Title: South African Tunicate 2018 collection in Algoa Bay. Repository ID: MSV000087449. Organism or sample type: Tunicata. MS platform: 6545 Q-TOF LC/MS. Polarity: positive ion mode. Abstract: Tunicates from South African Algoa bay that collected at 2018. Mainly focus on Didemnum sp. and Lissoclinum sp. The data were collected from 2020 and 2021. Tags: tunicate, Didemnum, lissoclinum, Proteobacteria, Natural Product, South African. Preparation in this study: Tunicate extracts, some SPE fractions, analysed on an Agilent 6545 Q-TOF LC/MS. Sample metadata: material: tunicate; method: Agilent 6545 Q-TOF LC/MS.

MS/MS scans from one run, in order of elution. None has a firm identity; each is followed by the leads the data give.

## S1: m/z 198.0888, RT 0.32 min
{"peak_list": {"86.0964": [61, "C5H12N+ (CH5O4P lost)"],"112.9996": [5, "CH6O4P+ (C5H11N lost)"],"139.0153": [88, "C3H8O4P+ (C3H9N lost)"],"184.0731": 6,"198.0887": [100, "C6H17NO4P+ precursor"]}}
Identity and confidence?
Composition C6H17NO4P+; not identified further. Confidence 1.00.
Structure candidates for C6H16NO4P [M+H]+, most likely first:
  2-[hydroxy(methoxy)phosphoryl]oxyethyl-trimethylazanium, COP(=O)([O-])OCC[N+](C)(C)C 30%
  not listed 70%

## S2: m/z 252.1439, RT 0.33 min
{"peak_list": {"86.0965": 3,"104.1069": [97, "C5H14NO+ (C5H8O5 lost)"],"132.1018": [17, "C6H14NO2+ (C4H8O4 lost)"],"252.1439": [100, "C10H22NO6+ precursor"]}}
Which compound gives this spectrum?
Ion C10H22NO6+, likely [M]+ of C10H22NO6; structure open. Confidence 0.80.
Structure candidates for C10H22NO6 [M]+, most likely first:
  C[N+](C)(C)CCOC(=O)C(O)C(O)C(O)CO (in silico) 20%
  not listed 80%

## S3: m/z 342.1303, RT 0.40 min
{"peak_list": {"85.0283": 3,"86.0965": [15, "C5H12N+"],"104.1069": [27, "C5H14NO+"],"124.9997": [5, "C2H6O4P+"],"141.0479": 3,"155.0638": 6,"159.0651": 3,"184.0732": 100,"201.0751": [6, "C9H13O5+ (C3H12NO3P lost)"],"239.1210": 3,"342.1294": [9, "C12H25NO8P+ precursor"]}}
What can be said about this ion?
Ion C12H25NO8P+, likely [M+H]+ of C12H24NO8P; structure open. Class: Glycerophospholipids. Confidence 0.83.
Structure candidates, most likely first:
  CC(=O)OCC(COP(=O)([O-])OCC[N+](C)(C)C)OC(C)=O as [M+H]+ 48%
  CC(=O)OC(C)C(=O)OCCOP(=O)(O)OCC[N+](C)(C)C as [M+H]+ 6%
  not listed 46%

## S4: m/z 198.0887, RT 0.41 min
{"peak_list": {"86.0964": [60, "C5H12N+ (CH5O4P lost)"],"109.0759": 2,"112.9996": [5, "CH6O4P+ (C5H11N lost)"],"139.0153": [85, "C3H8O4P+ (C3H9N lost)"],"152.1181": 7,"184.0731": 5,"198.0887": [100, "C6H17NO4P+ precursor"]}}
Identity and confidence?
Composition C6H17NO4P+; not identified further. Confidence 1.00.
Structure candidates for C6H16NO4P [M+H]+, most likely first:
  2-[hydroxy(methoxy)phosphoryl]oxyethyl-trimethylazanium, COP(=O)([O-])OCC[N+](C)(C)C 30%
  not listed 70%

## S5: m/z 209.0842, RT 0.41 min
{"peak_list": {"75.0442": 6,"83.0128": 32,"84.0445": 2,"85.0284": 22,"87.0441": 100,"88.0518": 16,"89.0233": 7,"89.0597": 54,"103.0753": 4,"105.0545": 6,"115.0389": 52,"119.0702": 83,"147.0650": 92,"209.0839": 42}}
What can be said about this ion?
Ranked ion formulas (unconfirmed): C8H17O4S+ 0.79. The first would be C8H16O4S as [M+H]+. Assuming C8H17O4S+: fragments: 147.0650 C6H11O4+, 119.0702 C5H11O3+, 115.0389 C5H7O3+, 105.0545 C4H9O3+, 89.0597 C4H9O2+, 89.0233 C3H5O3+, 87.0441 C4H7O2+, 85.0284 C4H5O2+, 83.0128 C4H3O2+, 75.0442 C3H7O2+. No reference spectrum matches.

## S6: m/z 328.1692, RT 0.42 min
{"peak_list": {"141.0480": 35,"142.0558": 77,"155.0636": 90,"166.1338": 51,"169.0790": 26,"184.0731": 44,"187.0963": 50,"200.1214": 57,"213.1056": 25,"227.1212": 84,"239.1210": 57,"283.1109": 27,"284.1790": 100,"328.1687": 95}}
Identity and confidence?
Losses from the precursor: CO2 to 284.1790, C2H7N to 283.1109. Ranked ion formulas (unconfirmed): C15H26N3O3S+ 0.22. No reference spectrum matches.

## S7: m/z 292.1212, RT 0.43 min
{"peak_list": {"85.0284": [14, "C4H5O2+"],"130.0862": [5, "C6H12NO2+ (C6H10O3S lost)"],"131.0160": [75, "C5H7O2S+ (C7H15NO3 lost)"],"144.1017": [8, "C7H14NO2+ (C5H8O3S lost)"],"149.0266": [66, "C5H9O3S+ (C7H13NO2 lost)"],"218.1020": [4, "C9H16NO5+ (C3H6S lost)"],"233.0478": 2,"260.1489": 2,"277.0976": 2,"292.1211": [100, "C12H22NO5S+ precursor"]}}
Identity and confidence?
Tentatively CSCCC(=O)C(=O)OC(CC(=O)[O-])C[N+](C)(C)C (C12H21NO5S, [M+H]+). Confidence 0.67.
Structure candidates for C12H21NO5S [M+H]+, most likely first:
  CSCCC(=O)C(=O)OC(CC(=O)[O-])C[N+](C)(C)C 67%
  not listed 33%

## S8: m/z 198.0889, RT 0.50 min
{"peak_list": {"86.0964": [58, "C5H12N+ (CH5O4P lost)"],"109.0759": 2,"112.9997": [5, "CH6O4P+ (C5H11N lost)"],"139.0153": [82, "C3H8O4P+ (C3H9N lost)"],"152.1181": 5,"184.0731": 6,"198.0887": [100, "C6H17NO4P+ precursor"]}}
What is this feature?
Composition C6H17NO4P+; not identified further. Confidence 1.00.
Structure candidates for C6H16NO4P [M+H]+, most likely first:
  2-[hydroxy(methoxy)phosphoryl]oxyethyl-trimethylazanium, COP(=O)([O-])OCC[N+](C)(C)C 30%
  not listed 70%

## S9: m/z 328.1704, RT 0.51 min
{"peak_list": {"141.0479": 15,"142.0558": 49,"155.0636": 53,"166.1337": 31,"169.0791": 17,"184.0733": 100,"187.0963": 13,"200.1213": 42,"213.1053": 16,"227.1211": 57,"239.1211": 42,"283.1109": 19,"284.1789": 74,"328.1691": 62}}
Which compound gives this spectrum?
No confident formula. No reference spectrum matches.

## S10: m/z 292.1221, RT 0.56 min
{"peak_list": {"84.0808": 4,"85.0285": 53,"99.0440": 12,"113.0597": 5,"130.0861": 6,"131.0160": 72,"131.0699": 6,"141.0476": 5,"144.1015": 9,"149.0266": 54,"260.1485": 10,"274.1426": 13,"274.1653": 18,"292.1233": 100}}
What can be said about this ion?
Small ions: 85.0285 C4H5O2+, 84.0808 C5H10N+. Ranked ion formulas (unconfirmed): C12H22NO5S+ 0.20. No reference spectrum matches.

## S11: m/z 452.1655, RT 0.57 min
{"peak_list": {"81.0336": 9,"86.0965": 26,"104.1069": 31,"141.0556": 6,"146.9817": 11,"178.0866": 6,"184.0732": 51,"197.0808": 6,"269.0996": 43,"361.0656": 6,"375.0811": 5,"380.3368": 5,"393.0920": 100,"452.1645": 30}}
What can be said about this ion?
Losses from the precursor: C3H9N to 393.0920. Small ions: 104.1069 C5H14NO+, 86.0965 C5H12N+. Commonly read as 104.1069 (choline), though other structures fit. No confident formula. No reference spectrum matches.

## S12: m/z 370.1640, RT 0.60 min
{"peak_list": {"81.0338": 3,"86.0965": [13, "C5H12N+"],"104.1070": [22, "C5H14NO+"],"113.0596": 3,"124.9998": [6, "C2H6O4P+"],"141.0477": 5,"155.0628": 3,"168.0783": 4,"184.0733": 100,"197.0801": [4, "C10H13O4+ (C4H16NO4P lost)"],"229.1071": [4, "C11H17O5+ (C3H12NO3P lost)"],"326.1911": 3,"352.1514": 2,"370.1651": [8, "C14H29NO8P+ precursor"]}}
What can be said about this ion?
Tentatively the lipid LPC 6:1;O (C14H28NO8P, [M+H]+). Confidence 0.83.

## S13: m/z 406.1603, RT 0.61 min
{"peak_list": {"81.0700": [17, "C6H9+"],"86.0965": [22, "C5H12N+"],"104.1069": [16, "C5H14NO+"],"109.0648": [11, "C7H9O+"],"127.0753": [12, "C7H11O2+"],"129.0544": 3,"146.9817": [46, "C2H5NaO4P+"],"183.1016": [7, "C10H15O3+"],"201.1119": [10, "C10H17O4+"],"223.0940": [33, "C10H16NaO4+ (C5H14NO4P lost)"],"347.0866": [100, "C12H21NaO8P+ (C3H9N lost)"],"406.1602": [27, "C15H30NNaO8P+ precursor"]}}
Best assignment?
Tentatively the lipid LPC 7:1;O (C15H30NO8P, [M+Na]+). Confidence 0.77.

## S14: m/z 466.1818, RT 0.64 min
{"peak_list": {"81.0699": 3,"86.0965": [21, "C5H12N+"],"104.1069": [16, "C5H14NO+"],"109.0647": 3,"137.0597": [21, "C8H9O2+"],"146.9818": [7, "C2H5NaO4P+"],"178.0865": 3,"184.0732": 12,"227.0889": 3,"251.0883": 7,"283.1151": [60, "C12H20NaO6+ (C5H14NO4P lost)"],"375.0815": 6,"407.1076": [100, "C14H25NaO10P+ (C3H9N lost)"],"466.1809": [29, "C17H34NNaO10P+ precursor"]}}
Annotation?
Tentatively the lipid LPC 9:1;O3 (C17H34NO10P, [M+Na]+). Confidence 0.78.

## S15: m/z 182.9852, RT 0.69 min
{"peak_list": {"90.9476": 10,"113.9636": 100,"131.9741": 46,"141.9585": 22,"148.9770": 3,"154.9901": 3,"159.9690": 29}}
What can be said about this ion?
Likely inorganic or metal-containing ion. Confidence 0.80.
